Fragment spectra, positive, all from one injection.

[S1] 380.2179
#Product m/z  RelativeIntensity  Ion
83.0855  1516  C6H11+
84.0444  605  C4H6NO+
100.1121  10000  C6H14N+
107.0491  781  C7H7O+
129.0657  419  C5H9N2O2+
130.0498  2637  C5H8NO3+
147.0762  464  C5H11N2O3+
152.0704  437  C8H10NO2+
226.8544  537
281.1132  4392  C13H17N2O5+ loss of C6H13N
380.2201  273  C19H30N3O5+ (precursor)
Call: Ion formula probably C19H30N3O5+. (p = 0.51). CE 30.

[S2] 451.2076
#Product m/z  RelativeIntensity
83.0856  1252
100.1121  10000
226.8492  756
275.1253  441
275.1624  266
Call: Low-mass fragments fit 100.1121 C6H14N+, 83.0856 C6H11+. CE 30.

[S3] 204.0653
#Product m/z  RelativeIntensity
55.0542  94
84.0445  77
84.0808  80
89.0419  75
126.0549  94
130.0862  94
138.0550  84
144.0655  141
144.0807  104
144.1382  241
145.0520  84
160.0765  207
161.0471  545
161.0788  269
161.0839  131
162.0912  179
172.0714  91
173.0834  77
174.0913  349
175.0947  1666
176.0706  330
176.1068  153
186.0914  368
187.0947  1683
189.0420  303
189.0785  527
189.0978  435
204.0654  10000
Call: Ion formula probably C11H10NO3+. The call may need more than this one scan. CE 30.

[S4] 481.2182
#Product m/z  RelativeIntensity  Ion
83.0856  792  C6H11+
100.1121  6177  C6H14N+
180.1019  10000  C10H14NO2+
199.0868  433  C12H11N2O+
201.1022  411  C12H13N2O+
226.8416  339
226.8568  438
305.0992  1356
305.1880  2017
338.1232  294
356.1340  2998  C16H22NO8+
481.2152  1195  C23H33N2O9+ (precursor)
Call: Ion formula probably C23H33N2O9+. This ion alone may not settle the call. (p = 0.81). CE 30.

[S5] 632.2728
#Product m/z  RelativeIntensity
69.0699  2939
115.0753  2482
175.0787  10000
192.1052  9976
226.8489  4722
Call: Low-mass fragments fit 115.0753 C6H11O2+, 69.0699 C5H9+. CE 30.

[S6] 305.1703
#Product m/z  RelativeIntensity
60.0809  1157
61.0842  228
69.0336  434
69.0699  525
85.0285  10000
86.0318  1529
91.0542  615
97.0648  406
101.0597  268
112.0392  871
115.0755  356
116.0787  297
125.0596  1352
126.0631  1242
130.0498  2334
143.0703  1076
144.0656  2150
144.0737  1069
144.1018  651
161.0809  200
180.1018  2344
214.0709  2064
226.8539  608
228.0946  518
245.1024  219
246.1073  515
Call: Low-mass fragments fit 144.1018 C7H14NO2+, 144.0656 C6H10NO3+, 143.0703 C7H11O3+, 130.0498 C5H8NO3+, 125.0596 C7H9O2+, 112.0392 C5H6NO2+, 91.0542 C7H7+, 85.0285 C4H5O2+, 69.0699 C5H9+, 60.0809 C3H10N+. Formula candidates: C13H25N2O6+ 0.20. CE 30.

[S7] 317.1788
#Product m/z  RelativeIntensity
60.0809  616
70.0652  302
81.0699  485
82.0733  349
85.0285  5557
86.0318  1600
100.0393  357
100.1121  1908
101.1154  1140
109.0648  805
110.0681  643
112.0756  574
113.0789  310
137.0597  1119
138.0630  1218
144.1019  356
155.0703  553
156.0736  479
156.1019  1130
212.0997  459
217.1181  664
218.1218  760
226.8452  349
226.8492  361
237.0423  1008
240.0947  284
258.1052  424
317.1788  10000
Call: A weak lead: CAR 8:2;O2, C15H25NO6, [M+H]+. The selected precursor is its M+1 isotope peak. (p = 0.77). CE 30.

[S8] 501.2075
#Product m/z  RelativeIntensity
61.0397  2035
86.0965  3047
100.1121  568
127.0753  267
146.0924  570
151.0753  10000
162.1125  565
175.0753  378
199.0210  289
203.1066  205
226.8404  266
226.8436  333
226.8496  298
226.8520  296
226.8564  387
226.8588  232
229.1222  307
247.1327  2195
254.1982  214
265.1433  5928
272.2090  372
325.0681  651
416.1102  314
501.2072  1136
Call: Formula candidates: C22H33N2O11+ 0.50. Under C22H33N2O11+: fragments: 265.1433 C15H21O4+, 247.1327 C15H19O3+, 162.1125 C7H16NO3+, 151.0753 C9H11O2+, 100.1121 C6H14N+, 86.0965 C5H12N+. CE 30.
